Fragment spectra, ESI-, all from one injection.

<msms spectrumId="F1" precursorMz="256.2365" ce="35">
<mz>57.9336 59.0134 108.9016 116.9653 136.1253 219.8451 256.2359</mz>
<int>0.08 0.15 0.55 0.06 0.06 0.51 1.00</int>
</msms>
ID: The ion is C16H31O2-. What was isolated is the M+1 isotope of that ion. RT 3.9 min.

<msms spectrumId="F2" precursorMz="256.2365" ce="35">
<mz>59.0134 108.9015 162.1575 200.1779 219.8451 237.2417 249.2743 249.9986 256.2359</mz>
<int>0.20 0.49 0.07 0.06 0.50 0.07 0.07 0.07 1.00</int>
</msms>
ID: The ion is C16H31O2-. What was isolated is the M+1 isotope of that ion. RT 3.8 min.

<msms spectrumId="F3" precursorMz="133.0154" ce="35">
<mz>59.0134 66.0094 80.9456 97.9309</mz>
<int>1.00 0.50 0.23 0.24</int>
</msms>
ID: Tentative composition C5HN4O-. This scan alone may not settle the call. RT 3.9 min.

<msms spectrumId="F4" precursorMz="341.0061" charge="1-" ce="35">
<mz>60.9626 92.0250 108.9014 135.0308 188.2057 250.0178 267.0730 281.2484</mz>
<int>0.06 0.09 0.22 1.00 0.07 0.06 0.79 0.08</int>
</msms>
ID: No confident match or formula. RT 3.8 min.

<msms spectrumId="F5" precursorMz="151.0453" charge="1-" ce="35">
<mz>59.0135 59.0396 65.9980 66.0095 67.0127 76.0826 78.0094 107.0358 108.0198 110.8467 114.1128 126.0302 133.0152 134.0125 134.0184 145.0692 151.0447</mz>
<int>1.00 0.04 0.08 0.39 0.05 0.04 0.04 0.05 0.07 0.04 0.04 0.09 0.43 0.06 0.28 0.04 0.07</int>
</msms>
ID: Tentative composition C5H4N5O-. What was isolated is the M+1 isotope of that ion. RT 3.8 min.

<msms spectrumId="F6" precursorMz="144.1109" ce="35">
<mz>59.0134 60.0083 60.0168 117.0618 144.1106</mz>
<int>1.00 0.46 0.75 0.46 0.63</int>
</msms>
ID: The ion is C8H15O2-. What was isolated is the M+1 isotope of that ion. RT 3.9 min.

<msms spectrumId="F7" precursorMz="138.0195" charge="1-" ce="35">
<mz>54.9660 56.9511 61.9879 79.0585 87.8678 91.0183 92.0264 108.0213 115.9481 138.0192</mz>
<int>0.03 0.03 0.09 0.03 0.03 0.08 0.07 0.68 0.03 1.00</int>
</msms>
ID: The ion is C6H4NO3-. RT 3.9 min.

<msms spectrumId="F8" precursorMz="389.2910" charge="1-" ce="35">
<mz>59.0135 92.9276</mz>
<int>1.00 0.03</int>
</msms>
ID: Tentative composition C21H41O6-. RT 3.8 min.
Annotated peaks: m/z 59.0135 C2H3O2-

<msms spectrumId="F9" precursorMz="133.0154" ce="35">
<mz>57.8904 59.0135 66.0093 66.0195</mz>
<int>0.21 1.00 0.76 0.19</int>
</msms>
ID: Tentative composition C5HN4O-. Possibly formed in the source. RT 3.8 min.

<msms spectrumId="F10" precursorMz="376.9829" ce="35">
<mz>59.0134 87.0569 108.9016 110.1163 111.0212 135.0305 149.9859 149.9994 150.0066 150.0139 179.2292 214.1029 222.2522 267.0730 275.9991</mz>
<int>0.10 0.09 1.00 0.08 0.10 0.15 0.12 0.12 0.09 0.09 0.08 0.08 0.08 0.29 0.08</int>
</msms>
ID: No confident match or formula. RT 3.8 min.

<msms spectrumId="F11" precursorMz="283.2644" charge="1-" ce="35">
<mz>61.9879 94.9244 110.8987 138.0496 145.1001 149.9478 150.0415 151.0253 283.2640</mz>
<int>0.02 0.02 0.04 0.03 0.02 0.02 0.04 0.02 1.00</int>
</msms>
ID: Tentative composition C18H35O2-. RT 3.8 min.

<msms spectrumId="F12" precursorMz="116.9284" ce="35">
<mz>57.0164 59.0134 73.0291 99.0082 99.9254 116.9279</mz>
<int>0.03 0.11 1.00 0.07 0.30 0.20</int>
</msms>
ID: Not annotated. The spectrum may be mixed. RT 3.9 min.

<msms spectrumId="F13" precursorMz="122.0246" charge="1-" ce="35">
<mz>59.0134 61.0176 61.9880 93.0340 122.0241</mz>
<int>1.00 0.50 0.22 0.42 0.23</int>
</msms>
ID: Tentative composition C6H4NO2-. This scan alone may not settle the call. RT 3.8 min.

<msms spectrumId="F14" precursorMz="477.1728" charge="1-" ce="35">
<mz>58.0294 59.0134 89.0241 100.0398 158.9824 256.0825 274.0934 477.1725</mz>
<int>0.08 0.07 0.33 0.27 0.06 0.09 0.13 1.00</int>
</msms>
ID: Tentatively (NAG)(anNAM)-None, CC(=O)NC1C(OC2C3COC(O3)C(NC(C)=O)C2OC(C)C(=O)O)OC(CO)C(O)C1O (C19H30N2O12, [M-H]-). RT 3.9 min.
Annotated peaks: m/z 58.0294 C2H4NO-; m/z 59.0134 C2H3O2-; m/z 89.0241 C3H5O3-; m/z 100.0398 C4H6NO2-; m/z 256.0825 C11H14NO6-; m/z 477.1725 precursor
Possible structures for C19H30N2O12 [M-H]- (probability): 0.65 (NAG)(anNAM)-None, CC(=O)NC1C(OC2C3COC(O3)C(NC(C)=O)C2OC(C)C(=O)O)OC(CO)C(O)C1O; 0.35 none of these

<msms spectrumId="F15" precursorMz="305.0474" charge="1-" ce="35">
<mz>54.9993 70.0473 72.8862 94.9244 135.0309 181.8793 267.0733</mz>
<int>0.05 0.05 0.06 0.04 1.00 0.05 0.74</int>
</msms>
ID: Ion C10H12ClN4O5-, likely [M-H]- of C10H13ClN4O5; structure open. What was isolated is the M+2 isotope of that ion. RT 3.9 min.

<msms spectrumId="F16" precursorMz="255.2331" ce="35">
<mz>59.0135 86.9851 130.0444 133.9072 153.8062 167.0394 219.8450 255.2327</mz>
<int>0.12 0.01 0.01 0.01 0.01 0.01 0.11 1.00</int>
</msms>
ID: The ion is C16H31O2-. RT 3.8 min.

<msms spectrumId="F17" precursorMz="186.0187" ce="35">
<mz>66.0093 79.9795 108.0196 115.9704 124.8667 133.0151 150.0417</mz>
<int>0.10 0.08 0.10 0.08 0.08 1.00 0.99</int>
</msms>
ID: [M+Cl]- of C5H5N5O, probably guanine, Nc1nc(O)c2[nH]cnc2n1. RT 3.8 min.
Annotated peaks: m/z 108.0196 C4H2N3O- loss of CH3ClN2; m/z 150.0417 C5H4N5O- loss of HCl
Possible structures for C5H5N5O [M+Cl]- (probability): 0.85 guanine, Nc1nc(O)c2[nH]cnc2n1; 0.15 none of these

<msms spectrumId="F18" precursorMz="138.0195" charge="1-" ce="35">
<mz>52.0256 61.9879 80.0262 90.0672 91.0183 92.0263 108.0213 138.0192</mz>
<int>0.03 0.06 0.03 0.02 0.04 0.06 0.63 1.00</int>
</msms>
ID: Ion C6H4NO3-, likely [M-H]- of C6H5NO3; structure open. RT 3.8 min.

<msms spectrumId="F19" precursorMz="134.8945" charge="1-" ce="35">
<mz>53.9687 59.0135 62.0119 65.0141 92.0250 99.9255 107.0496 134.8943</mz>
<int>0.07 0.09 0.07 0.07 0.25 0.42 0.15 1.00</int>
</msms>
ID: Not annotated. RT 3.9 min.

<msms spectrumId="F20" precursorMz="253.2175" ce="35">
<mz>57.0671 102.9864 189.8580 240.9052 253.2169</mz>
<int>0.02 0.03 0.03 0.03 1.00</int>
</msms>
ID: Tentative composition C16H29O2-. RT 3.9 min.

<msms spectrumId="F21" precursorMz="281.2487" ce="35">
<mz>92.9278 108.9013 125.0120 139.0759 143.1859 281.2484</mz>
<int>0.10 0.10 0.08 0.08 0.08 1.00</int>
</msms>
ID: Tentative composition C18H33O2-. This scan alone may not settle the call. RT 3.9 min.

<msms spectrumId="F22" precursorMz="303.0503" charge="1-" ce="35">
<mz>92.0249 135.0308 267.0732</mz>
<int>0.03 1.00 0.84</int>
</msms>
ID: [M+Cl]- of C10H12N4O5, probably Inosine, O=c1nc[nH]c2c1ncn2C1OC(CO)C(O)C1O. RT 3.9 min.
Annotated peaks: m/z 135.0308 C5H3N4O- loss of C5H9ClO4; m/z 267.0732 C10H11N4O5- loss of HCl
Possible structures for C10H12N4O5 [M+Cl]- (probability): 0.78 Inosine, O=c1nc[nH]c2c1ncn2C1OC(CO)C(O)C1O; 0.22 none of these

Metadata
Source: Vibrio cholerae
MS platform: Thermo Fusion Orbitrap
Method: hilic neg
Strain: N16961 background
Material: bacterial cells
Sample: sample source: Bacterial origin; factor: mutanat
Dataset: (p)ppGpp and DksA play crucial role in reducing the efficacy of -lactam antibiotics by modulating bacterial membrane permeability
